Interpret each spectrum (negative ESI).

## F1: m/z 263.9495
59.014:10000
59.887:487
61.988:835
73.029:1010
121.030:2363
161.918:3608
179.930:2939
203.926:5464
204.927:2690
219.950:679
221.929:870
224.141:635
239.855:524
No confident match or formula. RT = 21.3 min Collision energy 30.

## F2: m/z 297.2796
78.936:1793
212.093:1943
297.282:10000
Best ion formula, uncertain: C19H37O2-. A better scan would help confirm this. The spectrum may be mixed. RT = 21.3 min Collision energy 30.

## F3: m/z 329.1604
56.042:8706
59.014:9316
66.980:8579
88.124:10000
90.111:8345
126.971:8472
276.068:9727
Best ion formula, uncertain: C16H25O7-. A better scan would help confirm this. Some main peaks are unassigned, so the spectrum may be mixed. RT = 21.3 min Collision energy 30.

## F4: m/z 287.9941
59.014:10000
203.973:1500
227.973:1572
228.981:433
Ranked ion formulas (unconfirmed): C8H8N3O5P2- 0.60. The first would be C8H9N3O5P2 as [M-H]-. Assuming C8H8N3O5P2-: fragments: 227.973 C6H4N3O3P2-, 203.973 C4H4N3O3P2-, 59.014 C2H3O2-. Neutral losses: C2H4O2 to 227.973. RT = 21.3 min Collision energy 30.

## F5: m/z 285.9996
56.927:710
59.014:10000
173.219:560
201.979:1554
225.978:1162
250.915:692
Ranked ion formulas (unconfirmed): C14H8NO2S2- 0.73. The first would be C14H9NO2S2 as [M-H]-. Neutral losses: C2H4O2 to 225.978. RT = 21.3 min Collision energy 30.

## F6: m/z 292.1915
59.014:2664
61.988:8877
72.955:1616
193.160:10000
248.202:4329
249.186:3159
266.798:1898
Ion formula C17H26NO3-; adduct and structure open. A better scan would help confirm this. Confidence 0.94. RT = 21.3 min Collision energy 30.
Fragment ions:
249.186 C16H25O2-
248.202 C16H26NO-
193.160 C13H21O-
59.014 C2H3O2-

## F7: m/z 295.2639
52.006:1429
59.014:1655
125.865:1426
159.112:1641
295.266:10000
Best ion formula, uncertain: C19H35O2-. RT = 21.3 min Collision energy 30.

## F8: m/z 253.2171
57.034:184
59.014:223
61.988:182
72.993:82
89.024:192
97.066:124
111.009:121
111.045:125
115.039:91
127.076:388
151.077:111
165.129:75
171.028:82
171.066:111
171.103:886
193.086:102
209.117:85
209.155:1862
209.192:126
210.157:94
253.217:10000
Ion formula C16H29O2-; adduct and structure open. Likely class: Fatty Acyls. Confidence 0.97. RT = 21.3 min Collision energy 30.
Fragment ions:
253.217 C16H29O2- (precursor)
209.192 C14H25O-
209.155 C13H21O2-
165.129 C11H17O-
127.076 C7H11O2-
111.045 C6H7O2-
97.066 C6H9O-
59.014 C2H3O2-
57.034 C3H5O-

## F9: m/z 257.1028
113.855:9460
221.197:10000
Ion formula C12H17O6-; adduct and structure open. A better scan would help confirm this. The spectrum may be mixed. RT = 21.4 min Collision energy 30.

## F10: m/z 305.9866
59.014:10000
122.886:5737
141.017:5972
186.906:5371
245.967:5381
Likely inorganic or metal-containing ion. A better scan would help confirm this. Confidence 0.78. RT = 21.4 min Collision energy 30.

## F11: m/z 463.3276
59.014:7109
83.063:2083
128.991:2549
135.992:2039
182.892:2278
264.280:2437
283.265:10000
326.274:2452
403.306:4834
Best ion formula, uncertain: C24H47O8-. A better scan would help confirm this. Confidence 0.77. RT = 21.4 min Collision energy 30.
Fragment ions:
403.306 C22H43O6-
283.265 C18H35O2-
59.014 C2H3O2-

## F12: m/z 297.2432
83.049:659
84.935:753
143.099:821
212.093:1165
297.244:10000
Ion formula C18H33O3-; adduct and structure open. The spectrum may be mixed. RT = 21.4 min Collision energy 30.

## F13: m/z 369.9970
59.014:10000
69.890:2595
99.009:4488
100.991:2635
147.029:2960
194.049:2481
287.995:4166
Best ion formula, uncertain: C13H6F6NO3S-. A better scan would help confirm this. Confidence 0.88. The spectrum may be mixed. RT = 21.4 min Collision energy 30.
Ranked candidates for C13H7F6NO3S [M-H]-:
Batabulin, COc1ccc(NS(=O)(=O)c2c(F)c(F)c(F)c(F)c2F)cc1F (0.21)
none of these (0.79)
Fragment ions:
287.995 C11H5F3NO3S-
59.014 C2H3O2-

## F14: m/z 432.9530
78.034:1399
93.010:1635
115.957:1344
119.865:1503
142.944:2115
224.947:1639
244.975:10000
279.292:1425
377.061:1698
Likely inorganic or metal-containing ion. Confidence 0.65. RT = 21.4 min Collision energy 30.

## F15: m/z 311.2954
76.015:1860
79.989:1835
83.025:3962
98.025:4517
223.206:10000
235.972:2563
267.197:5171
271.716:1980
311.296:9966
Likely formula C20H40O2 ([M-H]-, ion C20H39O2-). The spectrum may be mixed. RT = 21.4 min Collision energy 30.

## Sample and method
Organism: Caenorhabditis elegans
Instrument: Thermo Orbitrap ID-X Tribrid
Method: negative mode lipidomics, C18
Genotype: osm-8(dr170) mutant
Medium: NGM plates with OP50, 51 mM NaCl
Material: whole worms (day 1 adults)
Time: day 1 adult
Sample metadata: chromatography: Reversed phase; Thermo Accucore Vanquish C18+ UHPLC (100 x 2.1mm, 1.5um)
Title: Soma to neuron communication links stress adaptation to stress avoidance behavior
